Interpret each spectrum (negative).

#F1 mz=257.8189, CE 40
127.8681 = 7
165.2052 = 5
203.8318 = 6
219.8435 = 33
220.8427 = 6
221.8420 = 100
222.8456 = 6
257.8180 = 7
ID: Likely inorganic or metal-containing ion. Retention 14 s.

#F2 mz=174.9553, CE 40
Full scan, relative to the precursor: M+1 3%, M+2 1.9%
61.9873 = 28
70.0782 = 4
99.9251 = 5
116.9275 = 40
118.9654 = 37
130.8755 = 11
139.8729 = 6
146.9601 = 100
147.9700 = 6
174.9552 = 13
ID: Likely inorganic or metal-containing ion. Retention 14 s.

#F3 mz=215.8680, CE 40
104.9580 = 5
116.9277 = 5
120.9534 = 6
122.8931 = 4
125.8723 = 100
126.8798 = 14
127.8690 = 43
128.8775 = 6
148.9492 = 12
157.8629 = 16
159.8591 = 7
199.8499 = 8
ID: Likely inorganic or metal-containing ion. Retention 13 s.

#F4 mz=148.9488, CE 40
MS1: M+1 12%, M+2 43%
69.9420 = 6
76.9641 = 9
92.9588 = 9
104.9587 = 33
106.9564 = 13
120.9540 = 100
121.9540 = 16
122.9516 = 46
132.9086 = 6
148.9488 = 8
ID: Likely inorganic or metal-containing ion. Retention 13 s.

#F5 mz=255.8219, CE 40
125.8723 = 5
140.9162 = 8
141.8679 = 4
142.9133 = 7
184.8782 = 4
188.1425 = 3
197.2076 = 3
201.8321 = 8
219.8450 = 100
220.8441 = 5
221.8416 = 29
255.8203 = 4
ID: Likely inorganic or metal-containing ion. Retention 15 s.

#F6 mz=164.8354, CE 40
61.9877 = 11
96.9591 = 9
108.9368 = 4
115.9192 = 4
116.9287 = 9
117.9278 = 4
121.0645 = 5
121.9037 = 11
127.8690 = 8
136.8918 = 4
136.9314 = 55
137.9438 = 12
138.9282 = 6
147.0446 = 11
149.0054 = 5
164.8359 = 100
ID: Likely inorganic or metal-containing ion. The spectrum may be mixed. Retention 14 s.

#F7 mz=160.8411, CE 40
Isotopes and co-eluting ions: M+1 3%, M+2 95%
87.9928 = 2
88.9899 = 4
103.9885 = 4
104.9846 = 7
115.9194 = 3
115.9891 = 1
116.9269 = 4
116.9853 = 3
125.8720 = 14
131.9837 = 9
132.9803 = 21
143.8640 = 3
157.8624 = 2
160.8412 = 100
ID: Likely inorganic or metal-containing ion. Retention 15 s.

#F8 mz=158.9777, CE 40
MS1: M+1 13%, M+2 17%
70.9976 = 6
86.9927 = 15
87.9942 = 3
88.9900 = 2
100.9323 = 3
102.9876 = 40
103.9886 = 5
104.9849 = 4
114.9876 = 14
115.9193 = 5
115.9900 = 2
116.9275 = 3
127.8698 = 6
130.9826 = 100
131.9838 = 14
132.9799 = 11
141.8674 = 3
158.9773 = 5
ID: Mass differences fit CO to 130.9826, CO2 to 114.9876. Retention 13 s.

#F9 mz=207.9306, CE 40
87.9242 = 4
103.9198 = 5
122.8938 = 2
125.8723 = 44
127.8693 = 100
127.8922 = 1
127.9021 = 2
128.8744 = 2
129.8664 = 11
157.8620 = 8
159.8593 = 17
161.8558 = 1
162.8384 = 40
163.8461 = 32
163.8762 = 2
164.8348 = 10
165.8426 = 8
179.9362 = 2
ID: Likely inorganic or metal-containing ion. The spectrum may be mixed. Retention 14 s.

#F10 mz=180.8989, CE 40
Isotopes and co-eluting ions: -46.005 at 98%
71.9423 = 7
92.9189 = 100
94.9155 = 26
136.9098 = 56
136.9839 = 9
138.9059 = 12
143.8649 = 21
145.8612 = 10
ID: Likely inorganic or metal-containing ion. Retention 14 s.

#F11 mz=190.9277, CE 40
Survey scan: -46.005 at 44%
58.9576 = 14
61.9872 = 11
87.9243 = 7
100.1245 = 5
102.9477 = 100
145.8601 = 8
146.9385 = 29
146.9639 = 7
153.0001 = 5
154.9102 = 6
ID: Likely inorganic or metal-containing ion. Retention 13 s.

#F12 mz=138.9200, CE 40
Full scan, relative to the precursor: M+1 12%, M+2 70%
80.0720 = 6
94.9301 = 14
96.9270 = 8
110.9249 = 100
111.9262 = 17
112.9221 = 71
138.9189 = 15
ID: Likely inorganic or metal-containing ion. Retention 13 s.

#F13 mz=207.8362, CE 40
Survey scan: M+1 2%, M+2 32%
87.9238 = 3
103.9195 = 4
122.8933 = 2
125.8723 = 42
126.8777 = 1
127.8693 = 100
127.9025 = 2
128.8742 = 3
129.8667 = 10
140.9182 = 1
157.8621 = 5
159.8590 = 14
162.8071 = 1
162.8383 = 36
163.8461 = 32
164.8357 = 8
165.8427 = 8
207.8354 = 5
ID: Likely inorganic or metal-containing ion. Retention 13 s.

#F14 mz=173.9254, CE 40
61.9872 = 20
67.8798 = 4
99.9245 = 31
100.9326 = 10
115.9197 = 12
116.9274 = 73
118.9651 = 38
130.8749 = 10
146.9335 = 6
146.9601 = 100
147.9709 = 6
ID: Likely inorganic or metal-containing ion. Retention 11 s.

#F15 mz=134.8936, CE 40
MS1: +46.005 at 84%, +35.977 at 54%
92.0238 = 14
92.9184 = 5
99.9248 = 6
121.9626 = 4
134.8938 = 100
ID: Likely inorganic or metal-containing ion. Retention 14 s.

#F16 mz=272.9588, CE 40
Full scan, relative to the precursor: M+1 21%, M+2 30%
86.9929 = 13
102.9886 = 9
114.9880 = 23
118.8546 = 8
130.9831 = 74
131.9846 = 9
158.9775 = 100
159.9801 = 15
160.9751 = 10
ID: Likely inorganic or metal-containing ion. Retention 12 s.

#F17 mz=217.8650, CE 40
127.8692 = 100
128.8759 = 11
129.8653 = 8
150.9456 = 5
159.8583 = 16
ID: Likely inorganic or metal-containing ion. Retention 14 s.

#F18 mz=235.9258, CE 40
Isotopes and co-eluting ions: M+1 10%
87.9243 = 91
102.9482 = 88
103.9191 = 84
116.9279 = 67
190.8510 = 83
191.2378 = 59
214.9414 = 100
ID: Likely inorganic or metal-containing ion. Retention 12 s.

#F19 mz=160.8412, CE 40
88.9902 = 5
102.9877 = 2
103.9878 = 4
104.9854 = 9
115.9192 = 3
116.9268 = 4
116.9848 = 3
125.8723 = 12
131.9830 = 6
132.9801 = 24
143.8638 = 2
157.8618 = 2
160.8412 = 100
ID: Likely inorganic or metal-containing ion. Retention 12 s.

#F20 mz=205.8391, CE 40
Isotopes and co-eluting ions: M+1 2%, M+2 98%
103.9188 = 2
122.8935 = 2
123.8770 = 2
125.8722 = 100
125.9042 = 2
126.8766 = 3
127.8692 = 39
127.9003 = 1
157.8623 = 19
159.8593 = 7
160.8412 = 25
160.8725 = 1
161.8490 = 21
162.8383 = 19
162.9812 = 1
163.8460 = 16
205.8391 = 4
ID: Likely inorganic or metal-containing ion. Retention 13 s.

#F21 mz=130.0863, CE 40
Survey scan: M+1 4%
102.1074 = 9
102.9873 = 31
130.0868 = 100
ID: Tentative composition C6H12NO2-. Retention 14 s.

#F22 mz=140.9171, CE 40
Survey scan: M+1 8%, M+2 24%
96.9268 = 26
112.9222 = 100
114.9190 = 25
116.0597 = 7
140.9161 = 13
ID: Likely inorganic or metal-containing ion. Retention 13 s.

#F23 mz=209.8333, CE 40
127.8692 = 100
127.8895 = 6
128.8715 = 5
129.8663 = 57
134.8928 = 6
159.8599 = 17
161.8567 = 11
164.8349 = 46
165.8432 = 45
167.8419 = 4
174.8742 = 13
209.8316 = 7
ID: Likely inorganic or metal-containing ion. Retention 13 s.

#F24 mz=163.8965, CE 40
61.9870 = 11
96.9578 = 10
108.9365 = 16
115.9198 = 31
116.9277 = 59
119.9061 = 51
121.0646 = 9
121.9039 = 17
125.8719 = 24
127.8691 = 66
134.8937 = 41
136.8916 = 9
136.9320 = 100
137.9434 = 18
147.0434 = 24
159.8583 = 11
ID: Likely inorganic or metal-containing ion. Retention 14 s.

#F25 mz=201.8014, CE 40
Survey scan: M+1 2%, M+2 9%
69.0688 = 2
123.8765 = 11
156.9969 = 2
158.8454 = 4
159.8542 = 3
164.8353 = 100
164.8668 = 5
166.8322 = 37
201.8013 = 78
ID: Likely inorganic or metal-containing ion. Retention 13 s.

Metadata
Species: Homo sapiens
MS platform: Thermo Q Exactive HF-X Orbitrap
Study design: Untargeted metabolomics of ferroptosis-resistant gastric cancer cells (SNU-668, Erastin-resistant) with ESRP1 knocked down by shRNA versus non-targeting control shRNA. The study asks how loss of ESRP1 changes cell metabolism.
Genotype: non-targeting control shRNA
Strain: SNU-668 Erastin-resistant
Method: negative ion mode
Material: gastric cancer cells
This injection: sample source: NC3
Study: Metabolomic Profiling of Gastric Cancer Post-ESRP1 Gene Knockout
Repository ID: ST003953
